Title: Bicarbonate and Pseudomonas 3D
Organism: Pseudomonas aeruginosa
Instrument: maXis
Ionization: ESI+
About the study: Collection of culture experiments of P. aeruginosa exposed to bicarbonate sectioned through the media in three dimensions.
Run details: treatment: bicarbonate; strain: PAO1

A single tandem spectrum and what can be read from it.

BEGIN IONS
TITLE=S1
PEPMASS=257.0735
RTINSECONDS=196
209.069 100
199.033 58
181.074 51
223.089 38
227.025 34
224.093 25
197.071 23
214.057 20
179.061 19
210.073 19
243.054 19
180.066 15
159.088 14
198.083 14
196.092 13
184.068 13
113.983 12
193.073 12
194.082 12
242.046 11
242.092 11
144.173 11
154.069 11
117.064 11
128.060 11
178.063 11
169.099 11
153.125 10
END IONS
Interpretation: Ion formula probably C14H13N2OS+. Some main peaks are unassigned, so the spectrum may be mixed.
